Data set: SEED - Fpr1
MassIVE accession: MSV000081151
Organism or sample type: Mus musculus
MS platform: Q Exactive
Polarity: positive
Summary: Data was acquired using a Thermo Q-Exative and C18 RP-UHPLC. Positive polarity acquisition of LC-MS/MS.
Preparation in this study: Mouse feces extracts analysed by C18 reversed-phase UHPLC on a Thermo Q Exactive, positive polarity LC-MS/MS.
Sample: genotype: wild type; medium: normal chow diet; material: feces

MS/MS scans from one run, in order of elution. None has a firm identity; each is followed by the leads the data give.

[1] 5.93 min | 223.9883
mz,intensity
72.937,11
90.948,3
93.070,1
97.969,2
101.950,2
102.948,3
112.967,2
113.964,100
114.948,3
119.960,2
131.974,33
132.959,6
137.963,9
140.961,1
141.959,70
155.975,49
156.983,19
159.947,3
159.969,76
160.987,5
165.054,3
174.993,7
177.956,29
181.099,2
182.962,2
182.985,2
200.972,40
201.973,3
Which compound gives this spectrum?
Reads as inorganic or metal-containing ion.

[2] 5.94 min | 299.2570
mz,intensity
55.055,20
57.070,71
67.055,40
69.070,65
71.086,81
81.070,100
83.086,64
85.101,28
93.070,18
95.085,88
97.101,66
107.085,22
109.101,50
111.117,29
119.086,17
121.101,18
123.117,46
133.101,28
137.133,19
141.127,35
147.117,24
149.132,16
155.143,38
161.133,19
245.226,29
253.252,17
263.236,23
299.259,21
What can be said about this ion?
C18H35O3+; most likely C18H34O3 as [M+H]+. No structure assigned.
Fragment ions: 55.055: C4H7+ | 57.070: C4H9+ | 67.055: C5H7+ | 69.070: C5H9+ | 71.086: C5H11+ | 81.070: C6H9+ | 83.086: C6H11+ | 85.101: C6H13+ | 93.070: C7H9+ | 95.085: C7H11+ | 97.101: C7H13+ | 107.085: C8H11+ | 109.101: C8H13+ | 111.117: C8H15+ | 119.086: C9H11+ | 121.101: C9H13+ | 123.117: C9H15+ | 133.101: C10H13+ | 137.133: C10H17+ | 141.127: C9H17O+ | 147.117: C11H15+ | 149.132: C11H17+ | 155.143: C10H19O+ | 161.133: C12H17+ | 245.226: C18H29+ loss of 3 H2O | 253.252: C17H33O+ loss of CH2O2 | 263.236: C18H31O+ loss of 2 H2O | 299.259: C18H35O3+ precursor
Structure candidates for C18H34O3 [M+H]+, most likely first: 9-Oxooctadecanoic acid, CCCCCCCCCC(=O)CCCCCCCC(=O)O 30% | 10-Oxooctadecanoic acid, CCCCCCCCC(=O)CCCCCCCCC(=O)O 5% | FA 18:1+1O, CCCCCCCCC1OC1CCCCCCCC(=O)O 4% | something else 61%

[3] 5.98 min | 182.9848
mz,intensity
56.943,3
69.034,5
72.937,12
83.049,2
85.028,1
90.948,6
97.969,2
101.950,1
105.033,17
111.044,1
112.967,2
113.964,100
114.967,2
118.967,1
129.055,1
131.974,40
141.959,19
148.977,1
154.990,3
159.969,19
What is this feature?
Reads as inorganic or metal-containing ion.

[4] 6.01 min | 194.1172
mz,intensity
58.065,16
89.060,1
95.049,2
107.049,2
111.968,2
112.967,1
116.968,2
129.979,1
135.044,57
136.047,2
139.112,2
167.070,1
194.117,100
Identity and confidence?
Tentatively (4-carboxyphenyl)methyl-trimethylazanium, C[N+](C)(C)Cc1ccc(C(=O)O)cc1 (C11H16NO2, [M]+).
Fragment ions: 58.065: C3H8N+ | 107.049: C7H7O+ loss of C4H9NO | 135.044: C8H7O2+ loss of C3H9N | 194.117: C11H16NO2+ precursor
Structure candidates for C11H16NO2 [M]+, most likely first: (4-carboxyphenyl)methyl-trimethylazanium, C[N+](C)(C)Cc1ccc(C(=O)O)cc1 58% | (3-carboxyphenyl)methyl-trimethylazanium, C[N+](C)(C)Cc1cccc(C(=O)O)c1 6% | something else 36%

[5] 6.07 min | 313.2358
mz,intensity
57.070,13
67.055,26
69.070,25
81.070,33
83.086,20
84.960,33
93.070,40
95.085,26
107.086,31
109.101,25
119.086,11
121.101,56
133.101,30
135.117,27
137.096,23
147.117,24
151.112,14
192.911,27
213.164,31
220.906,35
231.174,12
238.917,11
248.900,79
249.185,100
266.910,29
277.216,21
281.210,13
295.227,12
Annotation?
Best ion formula, uncertain: C18H33O4+. Another ion of the same compound would help confirm this.
Fragment ions: 57.070: C4H9+ | 67.055: C5H7+ | 69.070: C5H9+ | 81.070: C6H9+ | 83.086: C6H11+ | 93.070: C7H9+ | 95.085: C7H11+ | 107.086: C8H11+ | 109.101: C8H13+ | 119.086: C9H11+ | 121.101: C9H13+ | 133.101: C10H13+ | 135.117: C10H15+ | 137.096: C9H13O+ | 147.117: C11H15+ | 151.112: C10H15O+ | 213.164: C16H21+ | 231.174: C16H23O+ loss of C2H10O3 | 249.185: C16H25O2+ loss of C2H8O2 | 277.216: C18H29O2+ loss of 2 H2O | 281.210: C17H29O3+ loss of CH4O | 295.227: C18H31O3+ loss of H2O

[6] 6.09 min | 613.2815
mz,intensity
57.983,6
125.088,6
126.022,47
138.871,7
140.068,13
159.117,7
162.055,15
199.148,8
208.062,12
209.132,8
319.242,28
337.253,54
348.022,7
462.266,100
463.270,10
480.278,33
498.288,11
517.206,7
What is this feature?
Tentatively 3-Sulfocholyltaurine, CC(CCC(=O)NCCS(=O)(=O)O)C1CCC2C3C(O)CC4CC(OS(=O)(=O)O)CCC4(C)C3CC(O)C12C or a related isomer (C26H45NO10S2, [M+NH4]+). Class: Steroids and steroid derivatives.
Fragment ions: 126.022: C2H8NO3S+ | 159.117: C12H15+ | 162.055: C9H8NO2+ | 199.148: C15H19+ | 480.278: C22H42NO10+ | 517.206: C23H37N2O7S2+ loss of C3H12O3
Structure candidates for C26H45NO10S2 [M+NH4]+, most likely first: 3-Sulfocholyltaurine, CC(CCC(=O)NCCS(=O)(=O)O)C1CCC2C3C(O)CC4CC(OS(=O)(=O)O)CCC4(C)C3CC(O)C12C 28% | CC(CCC(=O)NCCS(=O)(=O)O)C1CCC2C3C(OS(=O)(=O)O)CC4CC(O)CCC4(C)C3CC(O)C12C 14% | CC(CCC(=O)NCCS(=O)(=O)O)C1CCC2C3C(O)CC4CC(O)CCC4(C)C3CC(OS(=O)(=O)O)C12C (in silico) 3% | something else 55%

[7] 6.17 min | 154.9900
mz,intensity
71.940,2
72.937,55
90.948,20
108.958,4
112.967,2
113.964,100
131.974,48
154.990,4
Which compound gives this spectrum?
Reads as inorganic or metal-containing ion.

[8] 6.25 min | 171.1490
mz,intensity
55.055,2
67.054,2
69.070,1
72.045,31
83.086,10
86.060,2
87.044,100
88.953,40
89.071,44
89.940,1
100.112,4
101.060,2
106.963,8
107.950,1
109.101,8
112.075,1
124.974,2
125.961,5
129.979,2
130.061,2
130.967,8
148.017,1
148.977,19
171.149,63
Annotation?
C9H19N2O+; most likely C9H18N2O as [M+H]+. No structure assigned. Some main peaks are unassigned, so the spectrum may be mixed.

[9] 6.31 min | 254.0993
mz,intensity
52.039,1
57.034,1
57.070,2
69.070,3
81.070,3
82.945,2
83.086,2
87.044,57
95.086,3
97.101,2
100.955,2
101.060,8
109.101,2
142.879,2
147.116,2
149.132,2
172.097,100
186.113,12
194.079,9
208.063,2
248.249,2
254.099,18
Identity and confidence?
Tentatively 2-[acetyl(2-acetyloxyethyl)amino]ethyl acetate, CC(=O)OCCN(CCOC(C)=O)C(C)=O (C10H17NO5, [M+Na]+).
Fragment ions: 87.044: C4H7O2+ | 101.060: C5H9O2+ | 172.097: C8H14NO3+ loss of C2H3NaO2 | 186.113: C9H16NO3+ loss of CHNaO2 | 194.079: C8H13NNaO3+ loss of C2H4O2 | 254.099: C10H17NNaO5+ precursor
Structure candidates for C10H17NO5 [M+Na]+, most likely first: 2-[acetyl(2-acetyloxyethyl)amino]ethyl acetate, CC(=O)OCCN(CCOC(C)=O)C(C)=O 64% | something else 36%

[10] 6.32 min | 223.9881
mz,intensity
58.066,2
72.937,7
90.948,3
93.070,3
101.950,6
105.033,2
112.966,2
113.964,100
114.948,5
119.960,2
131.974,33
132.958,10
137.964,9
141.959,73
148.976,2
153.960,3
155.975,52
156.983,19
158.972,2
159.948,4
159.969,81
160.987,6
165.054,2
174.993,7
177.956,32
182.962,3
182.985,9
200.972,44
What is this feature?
Reads as inorganic or metal-containing ion.

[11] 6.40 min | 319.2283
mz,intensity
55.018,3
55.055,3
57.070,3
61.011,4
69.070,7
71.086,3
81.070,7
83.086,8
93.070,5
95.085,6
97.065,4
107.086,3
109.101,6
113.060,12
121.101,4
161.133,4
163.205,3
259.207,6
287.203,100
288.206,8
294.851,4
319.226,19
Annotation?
Best ion formula, uncertain: C20H31O3+. This scan alone may not settle the call. Some main peaks are unassigned, so the spectrum may be mixed.

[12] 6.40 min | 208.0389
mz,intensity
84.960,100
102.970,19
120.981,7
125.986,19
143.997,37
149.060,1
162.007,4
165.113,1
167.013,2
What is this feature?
Probably not a sample metabolite as such: calcium adduct ion, CaC7H10N3O2+.

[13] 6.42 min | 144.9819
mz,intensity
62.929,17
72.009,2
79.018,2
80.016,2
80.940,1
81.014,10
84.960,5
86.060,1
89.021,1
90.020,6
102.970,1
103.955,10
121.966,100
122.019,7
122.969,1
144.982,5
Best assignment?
Reads as inorganic or metal-containing ion.

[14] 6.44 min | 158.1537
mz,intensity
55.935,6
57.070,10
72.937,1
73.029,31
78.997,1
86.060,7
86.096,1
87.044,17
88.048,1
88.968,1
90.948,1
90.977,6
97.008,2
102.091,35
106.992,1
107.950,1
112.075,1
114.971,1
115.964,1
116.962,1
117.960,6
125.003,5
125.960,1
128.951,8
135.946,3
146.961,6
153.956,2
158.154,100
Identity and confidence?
C9H20NO+; most likely C9H19NO as [M+H]+. No structure assigned.

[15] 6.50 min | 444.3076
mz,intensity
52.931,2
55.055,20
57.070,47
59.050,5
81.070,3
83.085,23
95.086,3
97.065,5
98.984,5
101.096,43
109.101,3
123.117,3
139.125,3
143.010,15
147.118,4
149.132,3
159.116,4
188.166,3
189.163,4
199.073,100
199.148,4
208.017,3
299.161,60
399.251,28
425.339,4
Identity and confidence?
C20H47NO7P+; most likely C20H43O7P as [M+NH4]+. No structure assigned.
Fragment ions: 55.055: C4H7+ | 57.070: C4H9+ | 59.050: C3H7O+ | 83.085: C6H11+ | 97.065: C6H9O+ | 98.984: H4O4P+ | 101.096: C6H13O+ | 143.010: C2H8O5P+ | 199.073: C6H16O5P+ | 299.161: C12H28O6P+ | 399.251: C18H40O7P+ loss of C2H7N

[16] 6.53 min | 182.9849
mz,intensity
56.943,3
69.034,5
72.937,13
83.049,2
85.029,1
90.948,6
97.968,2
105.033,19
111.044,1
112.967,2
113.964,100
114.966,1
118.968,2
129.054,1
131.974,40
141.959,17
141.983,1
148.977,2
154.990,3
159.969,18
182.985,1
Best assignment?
Reads as inorganic or metal-containing ion.

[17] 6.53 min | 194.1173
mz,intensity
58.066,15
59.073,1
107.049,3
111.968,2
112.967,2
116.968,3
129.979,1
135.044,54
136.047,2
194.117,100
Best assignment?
Tentatively (4-carboxyphenyl)methyl-trimethylazanium, C[N+](C)(C)Cc1ccc(C(=O)O)cc1 (C11H16NO2, [M]+).
Fragment ions: 58.066: C3H8N+ | 107.049: C7H7O+ loss of C4H9NO | 135.044: C8H7O2+ loss of C3H9N | 194.117: C11H16NO2+ precursor
Structure candidates for C11H16NO2 [M]+, most likely first: (4-carboxyphenyl)methyl-trimethylazanium, C[N+](C)(C)Cc1ccc(C(=O)O)cc1 58% | (3-carboxyphenyl)methyl-trimethylazanium, C[N+](C)(C)Cc1cccc(C(=O)O)c1 6% | something else 36%

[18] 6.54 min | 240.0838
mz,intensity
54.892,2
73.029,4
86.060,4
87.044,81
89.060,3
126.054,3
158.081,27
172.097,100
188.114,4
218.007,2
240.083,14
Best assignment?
Best ion formula, uncertain: C9H15NNaO5+. Another ion of the same compound would help confirm this.
Fragment ions: 73.029: C3H5O2+ | 86.060: C4H8NO+ | 87.044: C4H7O2+ | 158.081: C7H12NO3+ loss of C2H3NaO2 | 172.097: C8H14NO3+ loss of CHNaO2 | 240.083: C9H15NNaO5+ precursor

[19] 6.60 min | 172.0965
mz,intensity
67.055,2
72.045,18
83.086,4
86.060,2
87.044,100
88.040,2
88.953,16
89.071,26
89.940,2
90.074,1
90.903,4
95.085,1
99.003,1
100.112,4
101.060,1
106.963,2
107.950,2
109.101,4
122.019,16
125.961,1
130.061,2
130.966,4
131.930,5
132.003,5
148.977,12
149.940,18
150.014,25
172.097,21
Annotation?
Best ion formula, uncertain: C8H14NO3+.
Fragment ions: 72.045: C3H6NO+ | 87.044: C4H7O2+ loss of C4H7NO | 172.097: C8H14NO3+ precursor
